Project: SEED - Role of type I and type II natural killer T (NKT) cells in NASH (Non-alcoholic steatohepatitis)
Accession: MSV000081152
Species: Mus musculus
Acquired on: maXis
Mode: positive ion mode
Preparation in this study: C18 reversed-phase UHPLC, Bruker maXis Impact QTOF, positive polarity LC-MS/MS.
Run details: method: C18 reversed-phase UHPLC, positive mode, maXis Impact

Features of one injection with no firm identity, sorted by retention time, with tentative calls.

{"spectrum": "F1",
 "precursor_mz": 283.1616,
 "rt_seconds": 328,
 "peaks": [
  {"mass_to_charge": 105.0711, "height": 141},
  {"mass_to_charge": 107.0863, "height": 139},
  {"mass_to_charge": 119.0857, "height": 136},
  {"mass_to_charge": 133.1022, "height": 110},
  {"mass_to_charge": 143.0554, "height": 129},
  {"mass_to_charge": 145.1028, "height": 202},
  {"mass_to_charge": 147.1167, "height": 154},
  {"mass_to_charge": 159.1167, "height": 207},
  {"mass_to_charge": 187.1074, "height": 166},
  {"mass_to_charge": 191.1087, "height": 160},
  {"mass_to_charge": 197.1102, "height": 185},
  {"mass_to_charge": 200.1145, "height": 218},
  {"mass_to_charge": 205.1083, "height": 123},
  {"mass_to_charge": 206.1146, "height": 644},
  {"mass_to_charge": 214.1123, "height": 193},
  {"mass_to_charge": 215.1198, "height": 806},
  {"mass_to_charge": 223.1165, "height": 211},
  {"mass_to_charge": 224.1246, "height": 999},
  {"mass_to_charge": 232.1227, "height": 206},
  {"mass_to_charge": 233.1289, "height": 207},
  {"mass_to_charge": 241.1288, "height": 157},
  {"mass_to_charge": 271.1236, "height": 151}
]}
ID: No formula scored well. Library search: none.

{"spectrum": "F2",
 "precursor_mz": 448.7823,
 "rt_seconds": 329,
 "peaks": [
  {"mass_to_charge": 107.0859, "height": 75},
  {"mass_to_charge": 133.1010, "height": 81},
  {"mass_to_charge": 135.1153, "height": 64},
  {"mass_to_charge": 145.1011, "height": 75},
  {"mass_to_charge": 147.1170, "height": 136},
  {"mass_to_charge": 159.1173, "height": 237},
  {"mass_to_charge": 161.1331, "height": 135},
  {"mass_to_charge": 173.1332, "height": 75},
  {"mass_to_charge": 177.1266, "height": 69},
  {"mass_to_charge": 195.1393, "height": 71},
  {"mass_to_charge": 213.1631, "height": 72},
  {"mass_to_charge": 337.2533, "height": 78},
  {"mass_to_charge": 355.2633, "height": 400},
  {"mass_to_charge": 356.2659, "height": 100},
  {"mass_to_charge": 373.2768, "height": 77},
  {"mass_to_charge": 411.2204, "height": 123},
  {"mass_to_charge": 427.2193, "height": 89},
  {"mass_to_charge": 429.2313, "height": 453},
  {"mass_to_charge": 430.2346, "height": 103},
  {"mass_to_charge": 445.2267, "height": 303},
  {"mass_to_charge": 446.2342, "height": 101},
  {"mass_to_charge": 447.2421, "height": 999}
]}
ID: Low-mass fragments fit 173.1332 C13H17+, 161.1331 C12H17+, 159.1173 C12H15+, 147.1170 C11H15+, 145.1011 C11H13+, 133.1010 C10H13+, 107.0859 C8H11+. No formula scored well. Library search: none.

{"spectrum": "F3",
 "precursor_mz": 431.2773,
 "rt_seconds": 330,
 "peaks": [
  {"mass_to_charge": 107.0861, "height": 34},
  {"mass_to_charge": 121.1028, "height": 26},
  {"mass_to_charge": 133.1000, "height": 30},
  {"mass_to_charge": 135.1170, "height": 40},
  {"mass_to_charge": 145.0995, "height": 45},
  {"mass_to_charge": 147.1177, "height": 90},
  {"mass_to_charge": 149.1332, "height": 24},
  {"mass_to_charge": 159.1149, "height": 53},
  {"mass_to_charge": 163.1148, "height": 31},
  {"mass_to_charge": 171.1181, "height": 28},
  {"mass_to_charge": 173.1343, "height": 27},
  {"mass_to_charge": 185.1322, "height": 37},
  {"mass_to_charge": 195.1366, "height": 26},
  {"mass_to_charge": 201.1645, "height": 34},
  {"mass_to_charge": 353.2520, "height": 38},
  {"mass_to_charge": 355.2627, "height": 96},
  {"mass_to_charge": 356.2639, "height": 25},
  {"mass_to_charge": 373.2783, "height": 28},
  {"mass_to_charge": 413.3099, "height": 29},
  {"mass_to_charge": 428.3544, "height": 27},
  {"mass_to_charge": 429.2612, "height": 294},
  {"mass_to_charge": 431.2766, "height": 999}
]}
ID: Composition C24H40NaO5+; not identified further. Likely class: Steroids and steroid derivatives. Confidence 0.97.
Assigned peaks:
  107.0861 C8H11+
  135.1170 C10H15+
  147.1177 C11H15+
  149.1332 C11H17+
  171.1181 C13H15+
  185.1322 C14H17+
  195.1366 C10H20NaO2+
  201.1645 C15H21+
  355.2627 C22H36NaO2+
  431.2766 C24H40NaO5+ (precursor)

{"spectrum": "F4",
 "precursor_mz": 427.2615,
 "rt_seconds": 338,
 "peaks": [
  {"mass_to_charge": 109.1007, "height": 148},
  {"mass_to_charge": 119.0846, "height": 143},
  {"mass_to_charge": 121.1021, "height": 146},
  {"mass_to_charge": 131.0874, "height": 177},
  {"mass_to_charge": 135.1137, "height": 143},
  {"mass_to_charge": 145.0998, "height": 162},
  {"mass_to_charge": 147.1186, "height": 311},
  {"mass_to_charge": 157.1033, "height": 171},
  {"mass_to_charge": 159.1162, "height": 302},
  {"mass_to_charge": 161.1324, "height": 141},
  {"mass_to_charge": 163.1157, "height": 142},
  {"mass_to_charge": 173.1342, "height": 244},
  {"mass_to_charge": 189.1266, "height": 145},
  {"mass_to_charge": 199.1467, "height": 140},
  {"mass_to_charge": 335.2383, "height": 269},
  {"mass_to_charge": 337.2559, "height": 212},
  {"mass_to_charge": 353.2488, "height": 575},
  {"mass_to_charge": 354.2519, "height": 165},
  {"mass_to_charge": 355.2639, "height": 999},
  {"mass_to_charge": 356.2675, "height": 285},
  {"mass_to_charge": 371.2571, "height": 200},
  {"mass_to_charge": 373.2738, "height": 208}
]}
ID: Low-mass fragments fit 161.1324 C12H17+, 135.1137 C5H15N2O2+, 121.1021 C9H13+. No formula scored well. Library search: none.

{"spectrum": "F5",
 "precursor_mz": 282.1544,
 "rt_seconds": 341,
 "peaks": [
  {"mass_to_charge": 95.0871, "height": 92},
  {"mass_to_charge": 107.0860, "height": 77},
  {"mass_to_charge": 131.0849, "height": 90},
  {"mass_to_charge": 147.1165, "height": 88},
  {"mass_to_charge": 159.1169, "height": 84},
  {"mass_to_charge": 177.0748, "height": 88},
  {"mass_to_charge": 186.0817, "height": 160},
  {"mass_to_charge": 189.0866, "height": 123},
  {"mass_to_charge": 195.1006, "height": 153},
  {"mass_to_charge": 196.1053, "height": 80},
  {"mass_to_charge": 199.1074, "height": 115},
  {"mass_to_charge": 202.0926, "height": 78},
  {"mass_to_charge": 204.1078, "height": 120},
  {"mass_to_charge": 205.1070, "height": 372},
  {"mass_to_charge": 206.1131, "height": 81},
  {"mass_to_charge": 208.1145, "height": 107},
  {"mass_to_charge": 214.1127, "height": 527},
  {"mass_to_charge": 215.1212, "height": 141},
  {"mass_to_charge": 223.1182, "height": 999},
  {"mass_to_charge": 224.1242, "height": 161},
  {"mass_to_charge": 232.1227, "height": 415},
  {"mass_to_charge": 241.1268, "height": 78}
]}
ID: Mass differences fit C6H6 to 204.1078. Low-mass fragments fit 107.0860 C8H11+. No formula scored well. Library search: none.

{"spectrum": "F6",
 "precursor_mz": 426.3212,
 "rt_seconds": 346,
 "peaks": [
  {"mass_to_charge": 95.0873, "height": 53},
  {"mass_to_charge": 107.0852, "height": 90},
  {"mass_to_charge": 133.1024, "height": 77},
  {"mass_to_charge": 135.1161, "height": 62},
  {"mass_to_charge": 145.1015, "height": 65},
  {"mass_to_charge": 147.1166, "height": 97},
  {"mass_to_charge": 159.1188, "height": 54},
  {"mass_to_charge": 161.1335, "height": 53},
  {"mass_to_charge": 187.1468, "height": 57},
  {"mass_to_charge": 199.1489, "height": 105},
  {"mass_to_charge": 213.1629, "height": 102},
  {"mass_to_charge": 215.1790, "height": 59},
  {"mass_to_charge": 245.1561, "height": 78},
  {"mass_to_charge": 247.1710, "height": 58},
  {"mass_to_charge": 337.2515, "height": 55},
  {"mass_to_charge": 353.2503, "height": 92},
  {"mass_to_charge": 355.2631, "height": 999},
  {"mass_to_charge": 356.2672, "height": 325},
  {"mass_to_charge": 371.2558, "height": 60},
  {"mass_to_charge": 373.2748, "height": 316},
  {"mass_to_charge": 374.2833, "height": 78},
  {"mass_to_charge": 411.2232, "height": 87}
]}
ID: Best ion formula, uncertain: C24H44NO5+. This ion alone may not settle the call. Confidence 0.83.
Assigned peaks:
  107.0852 C8H11+
  133.1024 C10H13+
  145.1015 C11H13+
  147.1166 C11H15+
  161.1335 C12H17+
  199.1489 C15H19+
  215.1790 C16H23+
  355.2631 C24H35O2+
  373.2748 C24H37O3+

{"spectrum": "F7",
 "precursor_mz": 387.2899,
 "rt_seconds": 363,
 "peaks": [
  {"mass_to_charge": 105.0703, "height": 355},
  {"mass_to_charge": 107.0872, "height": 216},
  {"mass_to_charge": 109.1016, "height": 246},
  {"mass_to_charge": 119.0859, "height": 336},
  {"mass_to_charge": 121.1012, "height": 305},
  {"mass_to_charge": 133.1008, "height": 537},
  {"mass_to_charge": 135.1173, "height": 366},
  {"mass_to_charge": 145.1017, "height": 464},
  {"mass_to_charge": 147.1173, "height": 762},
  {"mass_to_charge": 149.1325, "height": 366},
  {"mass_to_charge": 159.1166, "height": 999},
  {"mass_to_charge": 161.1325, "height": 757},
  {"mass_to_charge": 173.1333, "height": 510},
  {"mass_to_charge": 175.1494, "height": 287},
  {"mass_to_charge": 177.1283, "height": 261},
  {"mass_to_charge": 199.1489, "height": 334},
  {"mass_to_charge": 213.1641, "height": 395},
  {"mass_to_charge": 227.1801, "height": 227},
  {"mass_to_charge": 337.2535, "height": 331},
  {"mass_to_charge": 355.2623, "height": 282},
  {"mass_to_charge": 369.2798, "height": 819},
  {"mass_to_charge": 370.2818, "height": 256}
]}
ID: [M+H-2H2O]+ of C25H42O5; probably COC(=O)CCC(C)C1CCC2C3C(O)C(O)C4CC(O)CCC4(C)C3CCC12C or a near isomer. Likely class: Steroids and steroid derivatives. Confidence 0.84.
Structure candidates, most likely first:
  COC(=O)CCC(C)C1CCC2C3C(O)C(O)C4CC(O)CCC4(C)C3CCC12C as [M+H-2H2O]+ (23%)
  COC(=O)CCC(C)C1CCC2C3C(O)CC4(O)CC(O)CCC4(C)C3CCC12C as [M+H-2H2O]+ (8%)
  COC(=O)CCC(C)C1CCC2C3CC(=O)C4CC(O)CCC4(C)C3CCC12C as [M+H-H2O]+ (4%)
  not listed (65%)
Assigned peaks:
  105.0703 C8H9+
  109.1016 C8H13+
  119.0859 C9H11+
  121.1012 C9H13+
  133.1008 C10H13+
  135.1173 C10H15+
  145.1017 C11H13+
  147.1173 C11H15+
  149.1325 C11H17+
  159.1166 C12H15+
  161.1325 C12H17+
  173.1333 C13H17+
  175.1494 C13H19+
  177.1283 C12H17O+
  199.1489 C15H19+
  213.1641 C16H21+
  227.1801 C17H23+
  337.2535 C24H33O+
  369.2798 C25H37O2+

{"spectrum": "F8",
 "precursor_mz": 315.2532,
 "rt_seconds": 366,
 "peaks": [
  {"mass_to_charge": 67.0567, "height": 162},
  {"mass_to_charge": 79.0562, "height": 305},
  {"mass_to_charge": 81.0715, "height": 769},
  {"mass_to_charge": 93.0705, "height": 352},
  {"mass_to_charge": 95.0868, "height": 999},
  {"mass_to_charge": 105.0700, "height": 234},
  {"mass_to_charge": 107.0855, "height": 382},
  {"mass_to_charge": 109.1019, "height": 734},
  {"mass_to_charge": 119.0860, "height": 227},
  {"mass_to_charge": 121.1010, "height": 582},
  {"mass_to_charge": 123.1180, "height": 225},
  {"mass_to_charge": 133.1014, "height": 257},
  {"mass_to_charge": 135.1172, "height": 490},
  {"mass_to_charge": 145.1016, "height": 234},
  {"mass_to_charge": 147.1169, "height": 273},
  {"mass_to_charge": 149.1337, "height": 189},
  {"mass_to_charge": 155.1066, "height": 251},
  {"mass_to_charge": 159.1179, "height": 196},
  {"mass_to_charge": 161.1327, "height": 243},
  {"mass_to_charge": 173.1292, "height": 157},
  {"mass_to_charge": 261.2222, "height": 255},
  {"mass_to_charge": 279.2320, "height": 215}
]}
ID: C18H35O4+; most likely C18H34O4 as [M+H]+. No structure assigned. Confidence 0.90.
Structure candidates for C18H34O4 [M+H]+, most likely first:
  18-hydroxy-(9,10)-epoxy-octadecanoate, O=C(O)CCCCCCCC1OC1CCCCCCCCO (11%)
  not listed (89%)
Assigned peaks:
  93.0705 C7H9+
  105.0700 C8H9+
  107.0855 C8H11+
  109.1019 C8H13+
  119.0860 C9H11+
  121.1010 C9H13+
  123.1180 C9H15+
  133.1014 C10H13+
  135.1172 C10H15+
  145.1016 C11H13+
  147.1169 C11H15+
  149.1337 C11H17+
  155.1066 C9H15O2+
  159.1179 C12H15+
  161.1327 C12H17+
  261.2222 C18H29O+
  279.2320 C18H31O2+

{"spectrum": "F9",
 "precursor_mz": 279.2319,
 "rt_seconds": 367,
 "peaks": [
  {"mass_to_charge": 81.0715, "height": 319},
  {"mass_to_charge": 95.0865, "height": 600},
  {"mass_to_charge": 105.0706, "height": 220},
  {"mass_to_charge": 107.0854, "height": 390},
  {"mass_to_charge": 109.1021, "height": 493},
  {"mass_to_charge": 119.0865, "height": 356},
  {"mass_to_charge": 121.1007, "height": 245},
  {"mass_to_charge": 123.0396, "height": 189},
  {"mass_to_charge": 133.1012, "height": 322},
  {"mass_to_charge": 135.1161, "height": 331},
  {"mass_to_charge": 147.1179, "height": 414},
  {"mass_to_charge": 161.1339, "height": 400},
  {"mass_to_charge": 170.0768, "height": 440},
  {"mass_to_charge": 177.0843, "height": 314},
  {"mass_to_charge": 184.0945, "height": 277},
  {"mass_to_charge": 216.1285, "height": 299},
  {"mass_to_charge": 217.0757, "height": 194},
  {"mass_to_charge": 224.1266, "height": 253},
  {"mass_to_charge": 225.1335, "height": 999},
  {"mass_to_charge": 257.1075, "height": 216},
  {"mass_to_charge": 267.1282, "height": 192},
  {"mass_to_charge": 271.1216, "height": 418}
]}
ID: Composition C18H31O2+; not identified further. A better scan would help confirm this. Much of the strong signal is not assigned to this ion.

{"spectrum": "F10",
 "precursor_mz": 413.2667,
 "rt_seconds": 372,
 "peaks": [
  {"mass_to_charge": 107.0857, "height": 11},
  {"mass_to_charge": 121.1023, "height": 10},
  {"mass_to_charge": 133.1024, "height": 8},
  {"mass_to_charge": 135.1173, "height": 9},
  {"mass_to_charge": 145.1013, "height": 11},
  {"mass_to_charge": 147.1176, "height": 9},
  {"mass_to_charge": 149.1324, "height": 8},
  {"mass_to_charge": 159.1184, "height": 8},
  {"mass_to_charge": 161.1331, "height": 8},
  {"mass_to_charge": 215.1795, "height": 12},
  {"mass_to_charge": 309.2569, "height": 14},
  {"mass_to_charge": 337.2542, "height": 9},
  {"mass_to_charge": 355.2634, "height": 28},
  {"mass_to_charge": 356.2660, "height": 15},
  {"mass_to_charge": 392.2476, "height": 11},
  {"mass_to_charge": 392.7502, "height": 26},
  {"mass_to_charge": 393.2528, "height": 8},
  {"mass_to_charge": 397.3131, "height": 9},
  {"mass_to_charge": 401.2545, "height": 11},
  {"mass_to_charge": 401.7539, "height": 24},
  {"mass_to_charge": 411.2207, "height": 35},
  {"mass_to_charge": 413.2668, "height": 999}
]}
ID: Composition C24H38NaO4+; not identified further. Likely class: Steroids and steroid derivatives. Confidence 0.95.
Assigned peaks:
  107.0857 C8H11+
  121.1023 C9H13+
  133.1024 C10H13+
  135.1173 C10H15+
  145.1013 C11H13+
  147.1176 C11H15+
  149.1324 C11H17+
  161.1331 C12H17+
  215.1795 C16H23+
  337.2542 C24H33O+
  355.2634 C24H35O2+
  413.2668 C24H38NaO4+ (precursor)

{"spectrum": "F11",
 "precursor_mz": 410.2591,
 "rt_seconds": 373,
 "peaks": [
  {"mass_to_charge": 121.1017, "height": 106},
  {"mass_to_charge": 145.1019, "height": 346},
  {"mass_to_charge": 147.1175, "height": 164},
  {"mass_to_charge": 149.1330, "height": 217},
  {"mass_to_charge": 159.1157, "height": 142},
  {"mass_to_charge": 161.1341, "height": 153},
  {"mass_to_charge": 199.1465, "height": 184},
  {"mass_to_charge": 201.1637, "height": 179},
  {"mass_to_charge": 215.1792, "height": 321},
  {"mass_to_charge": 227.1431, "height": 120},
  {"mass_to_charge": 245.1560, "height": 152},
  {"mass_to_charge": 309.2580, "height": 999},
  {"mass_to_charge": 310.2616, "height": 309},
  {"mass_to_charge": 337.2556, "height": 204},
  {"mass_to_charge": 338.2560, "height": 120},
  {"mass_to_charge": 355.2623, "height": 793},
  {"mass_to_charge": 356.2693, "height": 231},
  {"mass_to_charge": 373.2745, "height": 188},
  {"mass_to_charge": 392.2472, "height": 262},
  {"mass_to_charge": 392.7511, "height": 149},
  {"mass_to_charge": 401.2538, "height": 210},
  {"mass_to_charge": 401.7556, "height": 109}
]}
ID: Low-mass fragments fit 149.1330 C11H17+, 147.1175 C11H15+, 145.1019 C11H13+, 121.1017 C9H13+. No formula scored well. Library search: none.

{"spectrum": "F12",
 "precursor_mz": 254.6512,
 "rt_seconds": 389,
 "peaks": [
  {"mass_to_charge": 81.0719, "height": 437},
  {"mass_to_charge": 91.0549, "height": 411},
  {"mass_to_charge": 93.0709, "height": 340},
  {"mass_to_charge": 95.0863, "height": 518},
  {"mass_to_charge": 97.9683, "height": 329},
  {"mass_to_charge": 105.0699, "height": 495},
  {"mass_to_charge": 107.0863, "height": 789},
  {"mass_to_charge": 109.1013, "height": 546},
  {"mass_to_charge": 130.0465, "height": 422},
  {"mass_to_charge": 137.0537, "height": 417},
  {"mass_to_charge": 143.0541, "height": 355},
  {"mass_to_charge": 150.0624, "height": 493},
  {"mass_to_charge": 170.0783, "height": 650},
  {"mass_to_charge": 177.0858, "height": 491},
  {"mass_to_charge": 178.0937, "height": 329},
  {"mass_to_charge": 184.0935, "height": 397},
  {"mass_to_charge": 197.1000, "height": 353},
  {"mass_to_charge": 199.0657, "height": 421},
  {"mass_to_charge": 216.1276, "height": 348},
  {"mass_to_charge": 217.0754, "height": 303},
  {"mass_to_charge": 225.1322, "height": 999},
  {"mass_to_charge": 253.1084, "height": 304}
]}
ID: No formula scored well. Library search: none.

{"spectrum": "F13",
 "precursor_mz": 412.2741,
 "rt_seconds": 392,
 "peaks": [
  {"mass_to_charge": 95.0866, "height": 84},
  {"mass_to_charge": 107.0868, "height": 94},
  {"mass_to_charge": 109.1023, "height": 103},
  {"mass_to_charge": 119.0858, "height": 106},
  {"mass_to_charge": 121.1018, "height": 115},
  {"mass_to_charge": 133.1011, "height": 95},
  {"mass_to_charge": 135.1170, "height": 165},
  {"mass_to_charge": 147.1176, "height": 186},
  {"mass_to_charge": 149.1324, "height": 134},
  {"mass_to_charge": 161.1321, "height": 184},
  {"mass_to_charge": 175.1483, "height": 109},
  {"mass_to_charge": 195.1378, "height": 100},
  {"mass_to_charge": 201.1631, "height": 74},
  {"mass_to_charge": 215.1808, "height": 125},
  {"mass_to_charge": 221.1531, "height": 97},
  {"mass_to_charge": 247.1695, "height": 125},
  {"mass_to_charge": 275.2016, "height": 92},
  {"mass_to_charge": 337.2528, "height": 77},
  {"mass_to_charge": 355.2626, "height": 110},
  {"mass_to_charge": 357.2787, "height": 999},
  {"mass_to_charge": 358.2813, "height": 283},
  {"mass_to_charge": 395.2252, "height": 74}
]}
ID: Low-mass fragments fit 149.1324 C11H17+, 147.1176 C11H15+, 135.1170 C10H15+, 133.1011 C10H13+, 121.1018 C9H13+, 119.0858 C9H11+. No formula scored well. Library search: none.

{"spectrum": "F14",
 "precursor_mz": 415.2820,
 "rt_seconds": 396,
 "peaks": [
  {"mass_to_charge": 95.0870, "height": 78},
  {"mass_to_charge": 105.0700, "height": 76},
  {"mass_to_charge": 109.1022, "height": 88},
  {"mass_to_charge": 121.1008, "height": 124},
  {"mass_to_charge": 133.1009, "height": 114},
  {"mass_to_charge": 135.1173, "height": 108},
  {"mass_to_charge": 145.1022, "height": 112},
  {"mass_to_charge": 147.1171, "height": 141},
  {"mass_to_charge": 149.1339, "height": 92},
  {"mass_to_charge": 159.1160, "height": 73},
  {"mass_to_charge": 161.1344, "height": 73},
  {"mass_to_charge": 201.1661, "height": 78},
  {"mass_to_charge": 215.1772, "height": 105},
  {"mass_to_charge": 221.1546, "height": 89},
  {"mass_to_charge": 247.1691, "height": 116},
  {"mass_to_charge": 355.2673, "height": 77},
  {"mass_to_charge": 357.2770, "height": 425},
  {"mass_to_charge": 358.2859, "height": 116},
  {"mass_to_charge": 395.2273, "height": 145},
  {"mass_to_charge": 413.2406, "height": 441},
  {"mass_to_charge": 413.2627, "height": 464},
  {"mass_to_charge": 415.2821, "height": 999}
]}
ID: Composition C24H40NaO4+; not identified further. A better scan would help confirm this.

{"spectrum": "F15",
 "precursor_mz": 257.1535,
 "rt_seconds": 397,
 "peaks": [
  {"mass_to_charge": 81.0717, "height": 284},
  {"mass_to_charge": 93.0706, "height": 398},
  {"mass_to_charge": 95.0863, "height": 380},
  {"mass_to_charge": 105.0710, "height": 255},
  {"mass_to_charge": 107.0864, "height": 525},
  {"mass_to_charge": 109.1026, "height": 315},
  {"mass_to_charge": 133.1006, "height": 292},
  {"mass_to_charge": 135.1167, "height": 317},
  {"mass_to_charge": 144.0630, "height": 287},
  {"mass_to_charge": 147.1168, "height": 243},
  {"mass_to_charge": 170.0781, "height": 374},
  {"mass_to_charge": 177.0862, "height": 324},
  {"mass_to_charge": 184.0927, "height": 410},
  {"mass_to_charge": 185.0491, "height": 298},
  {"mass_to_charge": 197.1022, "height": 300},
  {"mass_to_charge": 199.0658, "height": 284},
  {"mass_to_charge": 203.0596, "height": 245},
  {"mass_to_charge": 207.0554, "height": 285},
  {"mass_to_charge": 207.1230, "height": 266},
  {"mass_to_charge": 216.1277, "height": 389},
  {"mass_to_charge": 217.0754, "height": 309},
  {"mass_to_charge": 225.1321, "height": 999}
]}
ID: Best ion formula, uncertain: C17H21O2+. Much of the strong signal is not assigned to this ion.
